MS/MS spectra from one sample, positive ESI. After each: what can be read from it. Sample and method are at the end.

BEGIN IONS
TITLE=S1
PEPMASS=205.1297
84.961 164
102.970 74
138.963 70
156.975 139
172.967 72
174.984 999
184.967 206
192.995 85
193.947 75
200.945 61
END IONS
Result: Reads as inorganic or metal-containing ion. Observed at 274 s.

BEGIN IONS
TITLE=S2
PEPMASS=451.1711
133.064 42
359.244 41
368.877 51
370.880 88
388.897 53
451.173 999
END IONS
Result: Ion formula probably C24H28NaO7+. Another ion of the same compound would help confirm this. Observed at 312 s.

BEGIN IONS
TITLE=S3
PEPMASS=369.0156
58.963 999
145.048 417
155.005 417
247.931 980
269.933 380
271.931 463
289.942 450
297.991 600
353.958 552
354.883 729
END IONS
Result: Reads as inorganic or metal-containing ion. Observed at 234 s.

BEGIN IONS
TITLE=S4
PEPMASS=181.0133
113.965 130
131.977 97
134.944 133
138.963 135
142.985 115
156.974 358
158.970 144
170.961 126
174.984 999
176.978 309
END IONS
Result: Reads as inorganic or metal-containing ion. Observed at 116 s.

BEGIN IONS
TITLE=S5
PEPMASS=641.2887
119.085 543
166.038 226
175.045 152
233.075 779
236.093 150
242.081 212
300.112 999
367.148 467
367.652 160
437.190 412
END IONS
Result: Formula: undetermined. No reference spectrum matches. Observed at 348 s.

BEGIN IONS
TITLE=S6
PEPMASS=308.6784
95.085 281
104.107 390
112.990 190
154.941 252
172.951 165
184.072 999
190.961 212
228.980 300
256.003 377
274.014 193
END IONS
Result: Formula: undetermined. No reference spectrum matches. Observed at 427 s.

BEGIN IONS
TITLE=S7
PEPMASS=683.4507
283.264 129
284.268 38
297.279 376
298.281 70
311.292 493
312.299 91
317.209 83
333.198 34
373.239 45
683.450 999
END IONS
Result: Ion formula probably C39H64NaO8+. A better scan would help confirm this. Observed at 525 s.

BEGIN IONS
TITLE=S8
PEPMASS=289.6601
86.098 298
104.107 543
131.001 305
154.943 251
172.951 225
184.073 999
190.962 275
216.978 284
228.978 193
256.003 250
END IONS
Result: Formula: undetermined. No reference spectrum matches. Observed at 396 s.

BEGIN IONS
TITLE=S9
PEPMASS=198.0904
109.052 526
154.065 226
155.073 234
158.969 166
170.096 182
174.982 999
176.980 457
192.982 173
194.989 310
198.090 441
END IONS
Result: Neutral losses: CO to 170.096. Formula: undetermined. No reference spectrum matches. Observed at 304 s.

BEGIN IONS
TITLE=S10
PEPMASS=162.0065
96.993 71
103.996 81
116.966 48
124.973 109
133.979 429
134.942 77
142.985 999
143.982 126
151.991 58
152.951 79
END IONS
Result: Reads as inorganic or metal-containing ion. Observed at 118 s.

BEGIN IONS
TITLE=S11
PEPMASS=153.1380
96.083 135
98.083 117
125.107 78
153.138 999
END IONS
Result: Ion formula probably C9H17N2+. Observed at 690 s.

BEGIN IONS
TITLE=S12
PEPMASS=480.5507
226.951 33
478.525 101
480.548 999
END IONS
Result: Ion formula probably C33H70N+. A better scan would help confirm this. Observed at 716 s.

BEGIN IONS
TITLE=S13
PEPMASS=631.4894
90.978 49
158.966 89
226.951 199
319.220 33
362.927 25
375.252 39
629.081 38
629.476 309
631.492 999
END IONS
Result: Composition C37H68NaO6+; not identified further. A better scan would help confirm this. Observed at 613 s.

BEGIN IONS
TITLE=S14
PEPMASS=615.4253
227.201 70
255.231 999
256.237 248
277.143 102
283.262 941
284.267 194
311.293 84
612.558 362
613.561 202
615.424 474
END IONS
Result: Ion formula probably C37H59O7+. Observed at 578 s.
Annotated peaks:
227.201: C14H27O2+
255.231: C16H31O2+
277.143: C16H21O4+
283.262: C18H35O2+
311.293: C20H39O2+
615.424: C37H59O7+ (precursor)

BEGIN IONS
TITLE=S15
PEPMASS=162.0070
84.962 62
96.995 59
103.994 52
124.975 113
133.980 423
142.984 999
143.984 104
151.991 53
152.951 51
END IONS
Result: Reads as inorganic or metal-containing ion. Observed at 152 s.

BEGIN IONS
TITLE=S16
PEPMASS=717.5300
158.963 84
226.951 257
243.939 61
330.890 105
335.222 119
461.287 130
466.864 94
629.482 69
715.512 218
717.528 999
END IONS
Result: Ion formula probably C41H74NaO8+. A better scan would help confirm this. Observed at 638 s.

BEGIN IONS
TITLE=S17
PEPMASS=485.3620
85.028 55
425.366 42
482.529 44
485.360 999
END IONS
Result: Ion formula probably C31H49O4+. Observed at 563 s.

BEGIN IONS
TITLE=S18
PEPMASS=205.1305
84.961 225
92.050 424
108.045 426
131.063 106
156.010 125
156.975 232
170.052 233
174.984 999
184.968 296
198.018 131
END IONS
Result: Reads as inorganic or metal-containing ion. A better scan would help confirm this. Observed at 230 s.

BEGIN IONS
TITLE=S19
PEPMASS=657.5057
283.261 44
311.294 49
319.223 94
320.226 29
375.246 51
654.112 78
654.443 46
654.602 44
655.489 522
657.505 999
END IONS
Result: Composition C39H70NaO6+; not identified further. Observed at 616 s.

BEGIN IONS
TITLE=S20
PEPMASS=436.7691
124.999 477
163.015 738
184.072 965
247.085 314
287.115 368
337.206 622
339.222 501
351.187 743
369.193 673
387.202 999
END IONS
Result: Formula: undetermined. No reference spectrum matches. Observed at 451 s.

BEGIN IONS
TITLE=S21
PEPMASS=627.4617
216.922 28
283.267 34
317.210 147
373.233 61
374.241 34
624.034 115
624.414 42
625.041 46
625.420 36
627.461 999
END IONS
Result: Ion formula probably C37H64NaO6+. Observed at 595 s.

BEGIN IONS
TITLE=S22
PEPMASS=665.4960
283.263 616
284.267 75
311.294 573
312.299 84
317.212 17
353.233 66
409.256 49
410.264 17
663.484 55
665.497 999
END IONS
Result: Ion formula probably C37H70NaO8+. Observed at 533 s.
Annotated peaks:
283.263: C18H35O2+
311.294: C20H39O2+
353.233: C20H33O5+
409.256: C21H38NaO6+
665.497: C37H70NaO8+ (precursor)

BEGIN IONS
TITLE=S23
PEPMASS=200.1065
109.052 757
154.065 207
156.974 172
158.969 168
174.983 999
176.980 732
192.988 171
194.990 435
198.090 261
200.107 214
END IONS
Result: Ion C13H14NO+, likely [M+H]+ of C13H13NO; structure open. Much of the strong signal is not assigned to this ion. Observed at 306 s.

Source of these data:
Source: Mus musculus
MS platform: impact
Preparation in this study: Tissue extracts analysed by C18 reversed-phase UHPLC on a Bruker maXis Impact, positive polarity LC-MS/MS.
Treatment: GBS colonization
Material: uterus
Method: C18 RP-UHPLC positive maXis Impact
